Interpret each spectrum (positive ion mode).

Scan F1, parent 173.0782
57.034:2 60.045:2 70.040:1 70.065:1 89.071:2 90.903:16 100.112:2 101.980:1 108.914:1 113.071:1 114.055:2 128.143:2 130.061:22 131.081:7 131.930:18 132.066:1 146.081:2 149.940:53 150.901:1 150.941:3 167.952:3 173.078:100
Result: Tentative composition C6H14NaO4+. This scan alone may not settle the call. It comes off at 305 s.

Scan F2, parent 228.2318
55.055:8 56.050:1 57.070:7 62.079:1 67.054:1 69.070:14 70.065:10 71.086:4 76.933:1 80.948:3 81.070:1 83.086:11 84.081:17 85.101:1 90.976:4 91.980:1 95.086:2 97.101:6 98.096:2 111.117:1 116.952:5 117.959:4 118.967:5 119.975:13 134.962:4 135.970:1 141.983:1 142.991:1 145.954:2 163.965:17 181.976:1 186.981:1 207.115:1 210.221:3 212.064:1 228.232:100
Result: C14H30NO+; most likely C14H29NO as [M+H]+. No structure assigned. It comes off at 321 s.
Annotated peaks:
55.055 = C4H7+
56.050 = C3H6N+
57.070 = C4H9+
67.054 = C5H7+
69.070 = C5H9+
70.065 = C4H8N+
71.086 = C5H11+
81.070 = C6H9+
83.086 = C6H11+
84.081 = C5H10N+
85.101 = C6H13+
95.086 = C7H11+
97.101 = C7H13+
98.096 = C6H12N+
111.117 = C8H15+
210.221 = C14H28N+ (H2O lost)
228.232 = precursor

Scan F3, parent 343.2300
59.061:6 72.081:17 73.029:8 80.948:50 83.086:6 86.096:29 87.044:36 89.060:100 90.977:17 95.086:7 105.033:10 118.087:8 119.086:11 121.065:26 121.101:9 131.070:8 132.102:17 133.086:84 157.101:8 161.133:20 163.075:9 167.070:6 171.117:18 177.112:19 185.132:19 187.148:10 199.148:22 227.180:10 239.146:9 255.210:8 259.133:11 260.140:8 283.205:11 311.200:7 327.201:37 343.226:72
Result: Fragments with one fitting formula: 133.086 C6H13O3+, 121.101 C9H13+, 121.065 C8H9O+, 119.086 C9H11+, 118.087 C5H12NO2+, 95.086 C7H11+, 89.060 C4H9O2+, 87.044 C4H7O2+, 86.096 C5H12N+, 83.086 C6H11+, 73.029 C3H5O2+, 72.081 C4H10N+, 59.061 C2H7N2+. No formula scored well. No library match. It comes off at 309 s.

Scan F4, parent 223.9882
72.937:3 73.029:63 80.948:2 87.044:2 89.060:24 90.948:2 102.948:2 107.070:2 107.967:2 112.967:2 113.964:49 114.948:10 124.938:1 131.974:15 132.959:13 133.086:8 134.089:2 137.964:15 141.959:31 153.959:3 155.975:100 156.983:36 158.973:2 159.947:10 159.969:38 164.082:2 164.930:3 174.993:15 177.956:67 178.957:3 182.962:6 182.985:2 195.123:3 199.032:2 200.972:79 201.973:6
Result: Reads as inorganic or metal-containing ion. It comes off at 320 s.

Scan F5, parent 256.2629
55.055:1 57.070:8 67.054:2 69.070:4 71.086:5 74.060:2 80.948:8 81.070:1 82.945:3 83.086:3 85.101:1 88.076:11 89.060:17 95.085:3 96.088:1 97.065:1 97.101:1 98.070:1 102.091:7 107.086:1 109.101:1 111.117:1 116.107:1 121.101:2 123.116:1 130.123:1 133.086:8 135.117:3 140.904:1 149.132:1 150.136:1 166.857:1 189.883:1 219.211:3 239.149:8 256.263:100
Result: The ion is C16H34NO+. It comes off at 316 s.
Annotated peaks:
55.055 = C4H7+
57.070 = C4H9+
67.054 = C5H7+
69.070 = C5H9+
71.086 = C5H11+
74.060 = C3H8NO+
81.070 = C6H9+
83.086 = C6H11+
85.101 = C6H13+
88.076 = C4H10NO+
95.085 = C7H11+
97.065 = C6H9O+
97.101 = C7H13+
102.091 = C5H12NO+
107.086 = C8H11+
109.101 = C8H13+
116.107 = C6H14NO+
121.101 = C9H13+
123.116 = C9H15+
130.123 = C7H16NO+
135.117 = C10H15+
256.263 = precursor

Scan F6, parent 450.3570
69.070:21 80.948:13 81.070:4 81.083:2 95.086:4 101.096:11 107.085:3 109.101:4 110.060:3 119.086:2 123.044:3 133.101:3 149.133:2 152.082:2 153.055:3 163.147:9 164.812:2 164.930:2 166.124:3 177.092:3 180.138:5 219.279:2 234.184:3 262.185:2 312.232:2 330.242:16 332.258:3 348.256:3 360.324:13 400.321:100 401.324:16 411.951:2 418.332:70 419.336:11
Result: Tentative composition C27H48NO4+. It comes off at 308 s.
Annotated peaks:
69.070 = C5H9+
101.096 = C6H13O+
109.101 = C8H13+
163.147 = C12H19+
180.138 = C11H18NO+
400.321 = C26H42NO2+ (CH6O2 lost)
418.332 = C26H44NO3+ (CH4O lost)

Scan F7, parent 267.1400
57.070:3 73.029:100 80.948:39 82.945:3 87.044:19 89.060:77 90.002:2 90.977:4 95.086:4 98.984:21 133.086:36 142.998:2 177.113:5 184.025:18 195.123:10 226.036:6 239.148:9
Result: Fragments with one fitting formula: 89.060 C4H9O2+, 87.044 C4H7O2+, 73.029 C3H5O2+. No formula scored well. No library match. It comes off at 310 s.

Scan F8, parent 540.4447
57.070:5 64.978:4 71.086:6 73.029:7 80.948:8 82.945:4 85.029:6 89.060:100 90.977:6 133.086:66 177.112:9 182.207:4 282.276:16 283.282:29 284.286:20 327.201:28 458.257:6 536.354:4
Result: C28H62NO8+; most likely C28H58O8 as [M+NH4]+. No structure assigned. This scan alone may not settle the call. It comes off at 322 s.
Annotated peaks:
57.070 = C4H9+
71.086 = C5H11+
73.029 = C3H5O2+
85.029 = C4H5O2+
327.201 = C14H31O8+
Candidates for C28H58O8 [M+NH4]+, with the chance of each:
CCCCCCCCCCCCCCOCCOCCOCCOCCOCCOCCOCCO, p=0.49
none of these, p=0.51

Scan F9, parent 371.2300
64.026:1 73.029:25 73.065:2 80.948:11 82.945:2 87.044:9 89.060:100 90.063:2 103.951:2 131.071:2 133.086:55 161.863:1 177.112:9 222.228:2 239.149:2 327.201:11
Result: Likely Octaethylene glycol, OCCOCCOCCOCCOCCOCCOCCOCCO or a close isomer (C16H34O9, [M+H]+). It comes off at 313 s.
Annotated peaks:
73.029 = C3H5O2+
87.044 = C4H7O2+
89.060 = C4H9O2+
133.086 = C6H13O3+
177.112 = C8H17O4+
327.201 = C14H31O8+ (C2H4O lost)
Candidates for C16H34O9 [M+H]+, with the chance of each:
Octaethylene glycol, OCCOCCOCCOCCOCCOCCOCCOCCO, p=0.46
none of these, p=0.54

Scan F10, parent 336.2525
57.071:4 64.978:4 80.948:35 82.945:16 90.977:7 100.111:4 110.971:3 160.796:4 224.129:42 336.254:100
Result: Tentative composition C20H34NO3+. This scan alone may not settle the call. It comes off at 322 s.

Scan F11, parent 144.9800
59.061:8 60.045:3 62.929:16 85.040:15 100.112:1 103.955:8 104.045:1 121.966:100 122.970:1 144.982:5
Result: Reads as inorganic or metal-containing ion. This scan alone may not settle the call. It comes off at 320 s.

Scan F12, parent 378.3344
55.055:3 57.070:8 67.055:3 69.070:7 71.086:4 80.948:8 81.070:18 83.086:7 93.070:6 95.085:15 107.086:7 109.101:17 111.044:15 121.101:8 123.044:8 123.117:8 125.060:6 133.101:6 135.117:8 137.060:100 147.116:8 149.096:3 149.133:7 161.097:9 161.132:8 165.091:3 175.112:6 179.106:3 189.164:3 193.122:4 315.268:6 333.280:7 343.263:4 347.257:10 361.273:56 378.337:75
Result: Fragments with one fitting formula: 161.132 C12H17+, 149.133 C11H17+, 147.116 C11H15+, 135.117 C10H15+, 133.101 C10H13+, 125.060 C7H9O2+, 123.117 C9H15+, 123.044 C7H7O2+, 121.101 C9H13+, 109.101 C8H13+, 107.086 C8H11+, 95.085 C7H11+, 93.070 C7H9+, 83.086 C6H11+, 81.070 C6H9+, 69.070 C5H9+, 57.070 C4H9+. No formula scored well. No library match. It comes off at 317 s.

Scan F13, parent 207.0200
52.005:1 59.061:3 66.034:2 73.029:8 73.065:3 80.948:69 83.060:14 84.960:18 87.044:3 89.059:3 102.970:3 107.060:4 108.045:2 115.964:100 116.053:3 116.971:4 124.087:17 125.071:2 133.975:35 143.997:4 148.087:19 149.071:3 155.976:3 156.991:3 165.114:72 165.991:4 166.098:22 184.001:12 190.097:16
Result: No formula scored well. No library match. It comes off at 314 s.

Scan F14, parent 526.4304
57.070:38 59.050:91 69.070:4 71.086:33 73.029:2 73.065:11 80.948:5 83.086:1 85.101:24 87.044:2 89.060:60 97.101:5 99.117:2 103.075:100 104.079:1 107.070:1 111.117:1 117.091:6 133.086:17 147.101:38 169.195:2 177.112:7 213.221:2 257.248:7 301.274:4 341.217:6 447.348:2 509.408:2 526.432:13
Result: Tentatively CCCCCCCCCCCCOCCOCCOCCOCCOCCOCCOCCOC or a related isomer (C27H56O8, [M+NH4]+). It comes off at 318 s.
Annotated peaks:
57.070 = C4H9+
59.050 = C3H7O+
69.070 = C5H9+
71.086 = C5H11+
73.065 = C4H9O+
85.101 = C6H13+
97.101 = C7H13+
103.075 = C5H11O2+
117.091 = C6H13O2+
147.101 = C7H15O3+
257.248 = C16H33O2+
341.217 = C15H33O8+
526.432 = precursor
Candidates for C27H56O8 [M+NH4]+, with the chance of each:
CCCCCCCCCCCCOCCOCCOCCOCCOCCOCCOCCOC, p=0.64
CCCCCCCCCCCCOCC(C)OCCOCCOCCOCCOCCOCCO, p=0.03
none of these, p=0.33

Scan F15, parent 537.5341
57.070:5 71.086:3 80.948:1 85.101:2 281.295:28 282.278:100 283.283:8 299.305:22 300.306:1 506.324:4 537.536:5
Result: Tentatively N-[2-(hexadecanoylamino)ethyl]hexadecanamide, CCCCCCCCCCCCCCCC(=O)NCCNC(=O)CCCCCCCCCCCCCCC or a related isomer (C34H68N2O2, [M+H]+). Class: Fatty Acyls. It comes off at 308 s.
Annotated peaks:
57.070 = C4H9+
281.295 = C18H37N2+
282.278 = C18H36NO+
299.305 = C18H39N2O+
537.536 = precursor
Candidates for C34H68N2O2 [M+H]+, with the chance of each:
N-[2-(hexadecanoylamino)ethyl]hexadecanamide, CCCCCCCCCCCCCCCC(=O)NCCNC(=O)CCCCCCCCCCCCCCC, p=0.68
none of these, p=0.32

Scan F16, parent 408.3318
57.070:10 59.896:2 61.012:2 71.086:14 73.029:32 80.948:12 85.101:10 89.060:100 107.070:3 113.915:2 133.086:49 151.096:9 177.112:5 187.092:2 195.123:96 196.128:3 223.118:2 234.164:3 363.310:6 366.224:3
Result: Tentatively 2-[2-[2-(2-dodecoxyethoxy)ethoxy]ethoxy]ethyl formate, CCCCCCCCCCCCOCCOCCOCCOCCOC=O or a related isomer (C21H42O6, [M+NH4]+). Class: Carboxylic acids and derivatives. It comes off at 323 s.
Annotated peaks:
57.070 = C4H9+
71.086 = C5H11+
73.029 = C3H5O2+
85.101 = C6H13+
151.096 = C6H15O4+
195.123 = C8H19O5+
363.310 = C20H43O5+ (CH3NO lost)
Candidates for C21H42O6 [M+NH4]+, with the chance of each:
2-[2-[2-(2-dodecoxyethoxy)ethoxy]ethoxy]ethyl formate, CCCCCCCCCCCCOCCOCCOCCOCCOC=O, p=0.70
none of these, p=0.30

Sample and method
Source given for the study: environmental samples
Mass spectrometer: Q Exactive
Preparation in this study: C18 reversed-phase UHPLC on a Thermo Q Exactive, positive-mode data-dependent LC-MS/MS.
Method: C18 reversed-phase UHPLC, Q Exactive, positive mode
Title: EMP 500 Metabolomics
MassIVE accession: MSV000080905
